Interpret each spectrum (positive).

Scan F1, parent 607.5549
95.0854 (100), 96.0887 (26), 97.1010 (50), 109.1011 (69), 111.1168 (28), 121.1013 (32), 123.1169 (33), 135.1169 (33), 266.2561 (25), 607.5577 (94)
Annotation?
Best ion formula, uncertain: C39H73O4+. tR 52.7 min.

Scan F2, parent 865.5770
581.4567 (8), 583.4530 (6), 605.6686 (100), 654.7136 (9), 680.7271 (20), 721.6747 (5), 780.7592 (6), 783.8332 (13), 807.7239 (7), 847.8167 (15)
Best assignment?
Best ion formula, uncertain: C45H86O13P+. This ion alone may not settle the call. Some main peaks are unassigned, so the spectrum may be mixed. tR 52.8 min.

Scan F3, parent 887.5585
283.0066 (100), 605.6354 (41), 627.6096 (43, C43H79O2+), 645.6523 (7)
Best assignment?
Ion C45H85NaO13P+, likely [M+Na]+ of C45H85O13P; structure open. This scan alone may not settle the call. Confidence 0.75. tR 52.9 min.

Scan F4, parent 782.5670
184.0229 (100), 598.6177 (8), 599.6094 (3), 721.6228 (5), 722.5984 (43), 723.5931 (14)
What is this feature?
Composition C44H81NO8P+; not identified further. This scan alone may not settle the call. tR 52.9 min.

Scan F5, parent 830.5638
146.9821 (49, C2H5NaO4P+), 184.0736 (4), 339.2903 (3), 625.5200 (21), 647.5020 (100), 771.4952 (16, C43H73NaO8P+ (loss of C3H9N)), 830.5673 (4, C46H82NNaO8P+ (precursor))
Annotation?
Ion C46H82NNaO8P+, likely [M+Na]+ of C46H82NO8P; structure open. Class: Glycerophospholipids. Confidence 0.78. tR 53.0 min.

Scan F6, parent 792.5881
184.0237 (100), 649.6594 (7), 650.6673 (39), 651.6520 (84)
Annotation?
Best ion formula, uncertain: C46H83NO7P+. Some main peaks are unassigned, so the spectrum may be mixed. tR 53.1 min.

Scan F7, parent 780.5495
146.9821 (54, C2H5NaO4P+), 184.0737 (14), 575.5047 (30), 597.4862 (100), 721.4788 (62, C39H71NaO8P+ (loss of C3H9N)), 780.5522 (39, C42H80NNaO8P+ (precursor))
Annotation?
Ion C42H80NNaO8P+, likely [M+Na]+ of C42H80NO8P; structure open. Class: Glycerophospholipids. Confidence 0.83. tR 53.3 min.

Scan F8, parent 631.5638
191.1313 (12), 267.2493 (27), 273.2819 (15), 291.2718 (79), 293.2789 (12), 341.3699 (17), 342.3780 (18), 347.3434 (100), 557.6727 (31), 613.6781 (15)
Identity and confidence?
Best ion formula, uncertain: C41H75O4+. Some main peaks are unassigned, so the spectrum may be mixed. tR 53.4 min.

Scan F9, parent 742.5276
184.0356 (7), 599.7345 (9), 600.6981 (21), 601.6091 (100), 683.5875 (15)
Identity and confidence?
Best ion formula, uncertain: C41H75NO8P+. What was isolated is the M+2 isotope of that ion. tR 53.4 min.

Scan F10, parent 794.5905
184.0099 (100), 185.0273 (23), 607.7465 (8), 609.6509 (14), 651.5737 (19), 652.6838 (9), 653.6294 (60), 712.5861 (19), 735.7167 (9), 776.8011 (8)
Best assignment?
Best ion formula, uncertain: C42H85NO10P+. This scan alone may not settle the call. tR 53.4 min.

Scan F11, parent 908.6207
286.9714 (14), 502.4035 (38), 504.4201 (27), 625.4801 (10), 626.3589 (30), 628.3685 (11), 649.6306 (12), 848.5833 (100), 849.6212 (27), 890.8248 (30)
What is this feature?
Best ion formula, uncertain: C47H91NO13P+. This scan alone may not settle the call. tR 53.5 min.

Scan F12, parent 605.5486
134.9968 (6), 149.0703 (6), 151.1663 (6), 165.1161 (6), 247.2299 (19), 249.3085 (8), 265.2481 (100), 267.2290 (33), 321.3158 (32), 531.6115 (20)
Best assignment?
Best ion formula, uncertain: C39H73O4+. Some main peaks are unassigned, so the spectrum may be mixed. tR 53.5 min.

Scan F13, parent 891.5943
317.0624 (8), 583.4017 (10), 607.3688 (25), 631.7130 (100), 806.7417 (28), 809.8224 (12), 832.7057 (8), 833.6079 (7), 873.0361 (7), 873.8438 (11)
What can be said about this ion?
Best ion formula, uncertain: C47H88O13P+. This ion alone may not settle the call. Some main peaks are unassigned, so the spectrum may be mixed. tR 53.6 min.

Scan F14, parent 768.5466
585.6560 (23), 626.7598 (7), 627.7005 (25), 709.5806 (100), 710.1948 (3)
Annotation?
Best ion formula, uncertain: C41H80NNaO8P+. This scan alone may not settle the call. tR 53.7 min.

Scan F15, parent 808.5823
184.0072 (100), 624.5858 (9), 625.5750 (6, C39H77O5+), 747.5781 (4), 748.5994 (50), 749.5840 (16, C45H82O6P+ (loss of CHNO2))
Identity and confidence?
Best ion formula, uncertain: C46H83NO8P+. This scan alone may not settle the call. Confidence 0.64. tR 53.7 min.

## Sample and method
Source: Homo sapiens
MS platform: LTQ Orbitrap Velos
Preparation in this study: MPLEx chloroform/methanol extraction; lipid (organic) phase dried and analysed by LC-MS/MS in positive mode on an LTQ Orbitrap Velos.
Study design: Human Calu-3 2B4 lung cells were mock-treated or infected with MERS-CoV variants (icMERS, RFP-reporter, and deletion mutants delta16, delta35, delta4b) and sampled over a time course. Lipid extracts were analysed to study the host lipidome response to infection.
Treatment: mock infection
Time: 0 hours
Method: lipidomics, positive mode
Material: Calu-3 2B4 cells
Data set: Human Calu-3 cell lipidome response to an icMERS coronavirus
